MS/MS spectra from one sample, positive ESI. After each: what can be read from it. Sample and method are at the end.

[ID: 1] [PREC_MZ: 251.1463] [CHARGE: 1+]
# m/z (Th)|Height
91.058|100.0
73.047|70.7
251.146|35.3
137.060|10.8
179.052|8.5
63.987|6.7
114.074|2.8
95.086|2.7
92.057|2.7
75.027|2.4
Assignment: Reads as metal adduct ion. Confidence 0.86. Retention 403 s.

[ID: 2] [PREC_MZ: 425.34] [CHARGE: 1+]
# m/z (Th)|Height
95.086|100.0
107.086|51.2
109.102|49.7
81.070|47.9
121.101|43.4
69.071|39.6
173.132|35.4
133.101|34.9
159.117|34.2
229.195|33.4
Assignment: Low-mass fragments fit 173.132 C13H17+, 159.117 C12H15+, 109.102 C8H13+, 107.086 C8H11+, 95.086 C7H11+, 81.070 C6H9+, 69.071 C5H9+. No formula scored well. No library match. Retention 404 s.

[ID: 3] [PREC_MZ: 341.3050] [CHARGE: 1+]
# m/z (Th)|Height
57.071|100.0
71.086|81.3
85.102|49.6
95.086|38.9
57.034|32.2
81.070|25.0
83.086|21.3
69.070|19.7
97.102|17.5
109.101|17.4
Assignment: Low-mass fragments fit 109.101 C8H13+, 97.102 C7H13+, 95.086 C7H11+, 85.102 C6H13+, 83.086 C6H11+, 81.070 C6H9+, 71.086 C5H11+, 69.070 C5H9+. No formula scored well. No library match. Retention 404 s.

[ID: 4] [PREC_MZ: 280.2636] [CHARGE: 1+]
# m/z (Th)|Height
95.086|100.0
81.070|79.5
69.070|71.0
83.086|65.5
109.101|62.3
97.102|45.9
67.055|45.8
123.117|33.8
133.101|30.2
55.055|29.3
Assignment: Low-mass fragments fit 123.117 C9H15+, 109.101 C8H13+, 97.102 C7H13+, 95.086 C7H11+, 83.086 C6H11+, 81.070 C6H9+, 69.070 C5H9+, 67.055 C5H7+, 55.055 C4H7+. No formula scored well. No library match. Retention 405 s.

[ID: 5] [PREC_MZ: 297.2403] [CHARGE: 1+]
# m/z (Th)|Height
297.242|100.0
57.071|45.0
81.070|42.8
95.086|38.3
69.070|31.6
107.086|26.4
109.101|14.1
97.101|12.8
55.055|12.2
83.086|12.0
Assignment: Low-mass fragments fit 97.101 C7H13+, 95.086 C7H11+, 83.086 C6H11+, 81.070 C6H9+, 69.070 C5H9+, 57.071 C4H9+, 55.055 C4H7+. No formula scored well. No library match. Retention 405 s.

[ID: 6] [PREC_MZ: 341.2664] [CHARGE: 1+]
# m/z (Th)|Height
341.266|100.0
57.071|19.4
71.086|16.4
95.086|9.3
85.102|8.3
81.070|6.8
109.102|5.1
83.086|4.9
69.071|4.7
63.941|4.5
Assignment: Low-mass fragments fit 109.102 C8H13+, 95.086 C7H11+, 85.102 C6H13+, 83.086 C6H11+, 81.070 C6H9+, 71.086 C5H11+, 69.071 C5H9+. No formula scored well. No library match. Retention 406 s.

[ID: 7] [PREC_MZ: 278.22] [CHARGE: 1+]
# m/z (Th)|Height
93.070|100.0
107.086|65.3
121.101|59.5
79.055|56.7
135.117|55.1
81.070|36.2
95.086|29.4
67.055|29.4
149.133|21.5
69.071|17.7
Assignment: A weak lead: FA 18:3;O, C18H30O3, [M+H-H2O]+. What was isolated is the M+1 isotope of that ion. Confidence 0.60. Retention 407 s.

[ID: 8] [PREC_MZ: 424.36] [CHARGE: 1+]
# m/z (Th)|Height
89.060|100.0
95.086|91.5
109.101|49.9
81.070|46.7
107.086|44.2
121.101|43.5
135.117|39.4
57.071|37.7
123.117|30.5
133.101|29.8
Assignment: Low-mass fragments fit 135.117 C10H15+, 123.117 C9H15+, 109.101 C8H13+, 107.086 C8H11+, 95.086 C7H11+, 89.060 C4H9O2+, 81.070 C6H9+. No formula scored well. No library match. Retention 407 s.

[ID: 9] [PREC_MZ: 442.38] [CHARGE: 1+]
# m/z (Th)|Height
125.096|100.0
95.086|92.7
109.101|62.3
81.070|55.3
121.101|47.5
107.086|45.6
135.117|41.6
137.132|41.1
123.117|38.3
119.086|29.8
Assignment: Low-mass fragments fit 137.132 C10H17+, 135.117 C10H15+, 125.096 C8H13O+, 123.117 C9H15+, 119.086 C9H11+, 109.101 C8H13+, 107.086 C8H11+, 95.086 C7H11+, 81.070 C6H9+. No formula scored well. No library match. Retention 408 s.

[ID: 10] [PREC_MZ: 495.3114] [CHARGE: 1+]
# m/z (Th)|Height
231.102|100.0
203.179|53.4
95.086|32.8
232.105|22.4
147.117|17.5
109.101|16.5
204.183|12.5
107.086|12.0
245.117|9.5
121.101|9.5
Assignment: Low-mass fragments fit 147.117 C11H15+, 109.101 C8H13+, 107.086 C8H11+, 95.086 C7H11+. No formula scored well. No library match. Retention 410 s.

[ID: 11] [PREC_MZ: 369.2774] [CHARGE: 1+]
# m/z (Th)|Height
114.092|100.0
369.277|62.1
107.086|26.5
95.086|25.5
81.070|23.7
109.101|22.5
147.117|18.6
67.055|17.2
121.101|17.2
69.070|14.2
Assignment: Low-mass fragments fit 147.117 C11H15+, 114.092 C6H12NO+, 109.101 C8H13+, 107.086 C8H11+, 95.086 C7H11+, 81.070 C6H9+, 69.070 C5H9+, 67.055 C5H7+. No formula scored well. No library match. Retention 410 s.

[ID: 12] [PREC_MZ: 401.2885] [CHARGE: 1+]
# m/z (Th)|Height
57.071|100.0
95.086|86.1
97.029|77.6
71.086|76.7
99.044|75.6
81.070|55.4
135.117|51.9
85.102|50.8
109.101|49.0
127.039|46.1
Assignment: Low-mass fragments fit 135.117 C10H15+, 127.039 C6H7O3+, 109.101 C8H13+, 99.044 C5H7O2+, 97.029 C5H5O2+, 95.086 C7H11+, 85.102 C6H13+, 81.070 C6H9+, 71.086 C5H11+. No formula scored well. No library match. Retention 411 s.

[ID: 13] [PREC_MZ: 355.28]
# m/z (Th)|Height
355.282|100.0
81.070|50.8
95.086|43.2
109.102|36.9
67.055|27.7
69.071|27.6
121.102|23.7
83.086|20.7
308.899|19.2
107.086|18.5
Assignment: Low-mass fragments fit 109.102 C8H13+, 107.086 C8H11+, 95.086 C7H11+, 83.086 C6H11+, 81.070 C6H9+, 67.055 C5H7+. No formula scored well. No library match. Retention 413 s.

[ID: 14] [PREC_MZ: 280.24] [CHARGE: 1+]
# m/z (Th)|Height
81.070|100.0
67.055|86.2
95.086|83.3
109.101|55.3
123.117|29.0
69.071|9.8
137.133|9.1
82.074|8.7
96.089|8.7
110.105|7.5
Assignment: Low-mass fragments fit 137.133 C10H17+, 123.117 C9H15+, 109.101 C8H13+, 95.086 C7H11+, 81.070 C6H9+, 69.071 C5H9+, 67.055 C5H7+. No formula scored well. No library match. Retention 414 s.

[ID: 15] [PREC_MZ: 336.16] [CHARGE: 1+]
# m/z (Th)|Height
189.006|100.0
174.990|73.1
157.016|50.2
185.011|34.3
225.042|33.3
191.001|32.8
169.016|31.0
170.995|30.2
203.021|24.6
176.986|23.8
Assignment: Reads as metal adduct ion. Confidence 0.64. Retention 414 s.

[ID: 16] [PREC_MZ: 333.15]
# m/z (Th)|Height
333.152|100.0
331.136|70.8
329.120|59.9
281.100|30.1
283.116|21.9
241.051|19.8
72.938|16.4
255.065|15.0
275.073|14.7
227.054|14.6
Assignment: Probably not a sample metabolite as such: iron adduct ion, FeC16H27N3O+. A better scan would help confirm this. Confidence 0.69. Retention 414 s.

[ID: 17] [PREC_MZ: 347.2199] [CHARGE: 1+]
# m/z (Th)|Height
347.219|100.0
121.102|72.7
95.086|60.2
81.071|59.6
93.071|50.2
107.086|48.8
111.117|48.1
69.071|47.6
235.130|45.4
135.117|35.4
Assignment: Low-mass fragments fit 135.117 C10H15+, 111.117 C8H15+, 107.086 C8H11+, 95.086 C7H11+, 81.071 C6H9+. No formula scored well. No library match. Retention 415 s.

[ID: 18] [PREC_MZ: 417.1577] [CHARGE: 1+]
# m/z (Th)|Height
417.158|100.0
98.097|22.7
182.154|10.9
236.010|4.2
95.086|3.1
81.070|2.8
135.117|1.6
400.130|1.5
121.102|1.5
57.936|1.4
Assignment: Low-mass fragments fit 135.117 C10H15+, 98.097 C6H12N+, 95.086 C7H11+, 81.070 C6H9+. No formula scored well. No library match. Retention 415 s.

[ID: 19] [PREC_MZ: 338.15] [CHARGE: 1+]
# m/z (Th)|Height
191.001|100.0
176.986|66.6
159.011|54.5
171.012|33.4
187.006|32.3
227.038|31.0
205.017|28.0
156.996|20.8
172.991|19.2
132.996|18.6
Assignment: No formula scored well. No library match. Retention 415 s.

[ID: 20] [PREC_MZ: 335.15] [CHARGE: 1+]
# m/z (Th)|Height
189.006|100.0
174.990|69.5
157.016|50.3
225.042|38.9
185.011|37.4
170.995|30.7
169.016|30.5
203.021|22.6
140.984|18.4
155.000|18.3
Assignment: Probably not a sample metabolite as such: nickel adduct ion, NiC16H27N3O+. Confidence 0.84. Retention 417 s.

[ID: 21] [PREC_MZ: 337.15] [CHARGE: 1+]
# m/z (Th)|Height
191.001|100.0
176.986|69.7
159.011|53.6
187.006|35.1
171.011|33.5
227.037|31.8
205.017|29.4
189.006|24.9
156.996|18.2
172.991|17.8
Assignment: No formula scored well. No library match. Retention 417 s.

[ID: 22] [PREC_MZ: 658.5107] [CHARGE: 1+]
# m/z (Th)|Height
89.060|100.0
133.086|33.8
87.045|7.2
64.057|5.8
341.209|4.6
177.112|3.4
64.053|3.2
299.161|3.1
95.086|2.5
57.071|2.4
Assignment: Low-mass fragments fit 89.060 C4H9O2+, 87.045 C4H7O2+. No formula scored well. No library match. Retention 418 s.

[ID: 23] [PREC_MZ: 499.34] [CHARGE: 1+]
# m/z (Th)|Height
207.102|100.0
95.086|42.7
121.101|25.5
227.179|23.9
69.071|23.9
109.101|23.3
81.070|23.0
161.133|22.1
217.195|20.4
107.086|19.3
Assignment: Low-mass fragments fit 161.133 C12H17+, 109.101 C8H13+, 107.086 C8H11+, 95.086 C7H11+, 81.070 C6H9+, 69.071 C5H9+. No formula scored well. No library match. Retention 419 s.

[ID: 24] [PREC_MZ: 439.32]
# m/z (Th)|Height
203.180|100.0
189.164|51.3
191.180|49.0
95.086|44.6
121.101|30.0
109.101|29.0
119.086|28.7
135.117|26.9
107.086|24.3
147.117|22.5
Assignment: Low-mass fragments fit 147.117 C11H15+, 135.117 C10H15+, 119.086 C9H11+, 109.101 C8H13+, 107.086 C8H11+, 95.086 C7H11+. No formula scored well. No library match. Retention 420 s.

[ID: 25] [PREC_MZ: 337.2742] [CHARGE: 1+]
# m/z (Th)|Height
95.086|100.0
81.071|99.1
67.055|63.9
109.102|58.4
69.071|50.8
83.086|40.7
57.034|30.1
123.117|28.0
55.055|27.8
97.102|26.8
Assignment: Low-mass fragments fit 123.117 C9H15+, 109.102 C8H13+, 97.102 C7H13+, 95.086 C7H11+, 83.086 C6H11+, 81.071 C6H9+. No formula scored well. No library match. Retention 420 s.

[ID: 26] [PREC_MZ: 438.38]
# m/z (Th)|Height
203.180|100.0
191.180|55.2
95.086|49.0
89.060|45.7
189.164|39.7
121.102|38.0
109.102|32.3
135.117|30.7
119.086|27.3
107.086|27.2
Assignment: Low-mass fragments fit 135.117 C10H15+, 119.086 C9H11+, 109.102 C8H13+, 107.086 C8H11+, 95.086 C7H11+, 89.060 C4H9O2+. No formula scored well. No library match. Retention 421 s.

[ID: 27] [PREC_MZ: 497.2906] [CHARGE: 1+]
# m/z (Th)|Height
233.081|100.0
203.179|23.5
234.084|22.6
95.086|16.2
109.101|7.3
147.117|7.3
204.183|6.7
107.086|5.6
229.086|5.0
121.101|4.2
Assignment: Low-mass fragments fit 147.117 C11H15+, 109.101 C8H13+, 107.086 C8H11+, 95.086 C7H11+. No formula scored well. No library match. Retention 422 s.

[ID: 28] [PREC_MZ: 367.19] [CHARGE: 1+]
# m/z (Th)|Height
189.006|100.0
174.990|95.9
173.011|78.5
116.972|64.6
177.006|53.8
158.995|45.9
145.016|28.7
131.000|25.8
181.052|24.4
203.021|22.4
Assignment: No formula scored well. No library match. Retention 423 s.

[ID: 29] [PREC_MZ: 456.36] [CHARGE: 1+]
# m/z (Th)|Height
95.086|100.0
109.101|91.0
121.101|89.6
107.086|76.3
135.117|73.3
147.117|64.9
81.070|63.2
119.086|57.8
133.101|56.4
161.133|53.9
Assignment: Low-mass fragments fit 161.133 C12H17+, 147.117 C11H15+, 135.117 C10H15+, 119.086 C9H11+, 109.101 C8H13+, 107.086 C8H11+, 95.086 C7H11+, 81.070 C6H9+. No formula scored well. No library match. Retention 424 s.

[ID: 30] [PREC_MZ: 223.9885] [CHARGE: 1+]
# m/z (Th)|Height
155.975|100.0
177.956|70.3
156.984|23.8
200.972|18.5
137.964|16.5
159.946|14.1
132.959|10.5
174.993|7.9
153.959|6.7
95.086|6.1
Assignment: Reads as inorganic or metal-containing ion. Confidence 0.80. Retention 425 s.

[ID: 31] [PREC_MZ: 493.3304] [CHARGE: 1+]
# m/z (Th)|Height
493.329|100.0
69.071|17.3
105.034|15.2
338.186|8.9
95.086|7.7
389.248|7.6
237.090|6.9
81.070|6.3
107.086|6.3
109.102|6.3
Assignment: Low-mass fragments fit 109.102 C8H13+, 107.086 C8H11+, 95.086 C7H11+, 81.070 C6H9+, 69.071 C5H9+. No formula scored well. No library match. Retention 427 s.

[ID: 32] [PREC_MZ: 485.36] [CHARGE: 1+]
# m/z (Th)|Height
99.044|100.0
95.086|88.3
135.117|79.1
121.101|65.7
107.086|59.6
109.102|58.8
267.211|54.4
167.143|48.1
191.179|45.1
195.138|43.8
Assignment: Low-mass fragments fit 167.143 C11H19O+, 135.117 C10H15+, 109.102 C8H13+, 107.086 C8H11+, 99.044 C5H7O2+, 95.086 C7H11+. No formula scored well. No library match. Retention 427 s.

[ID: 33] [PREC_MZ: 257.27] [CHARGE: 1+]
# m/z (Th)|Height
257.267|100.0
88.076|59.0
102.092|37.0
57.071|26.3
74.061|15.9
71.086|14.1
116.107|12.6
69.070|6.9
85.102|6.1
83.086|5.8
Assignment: Low-mass fragments fit 57.071 C4H9+. No formula scored well. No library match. Retention 428 s.

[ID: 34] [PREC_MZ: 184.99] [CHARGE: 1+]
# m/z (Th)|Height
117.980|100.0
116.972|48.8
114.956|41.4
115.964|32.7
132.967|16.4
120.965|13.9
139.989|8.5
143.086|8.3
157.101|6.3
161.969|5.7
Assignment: Reads as inorganic or metal-containing ion. Confidence 0.80. Retention 428 s.

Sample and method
Organism: Euphorbiaceae
Instrument: Q-Exactive Plus
Study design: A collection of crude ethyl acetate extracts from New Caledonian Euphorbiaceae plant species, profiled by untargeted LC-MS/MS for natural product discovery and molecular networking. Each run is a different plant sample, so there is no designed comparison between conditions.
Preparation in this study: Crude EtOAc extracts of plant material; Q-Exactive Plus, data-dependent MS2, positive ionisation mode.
Material: plant crude extract
Method: Q-Exactive Plus, ddMS2, positive mode
Setting: New Caledonia
Extract: ethyl acetate
Study: New Caledonian Euphorbiaceae part1
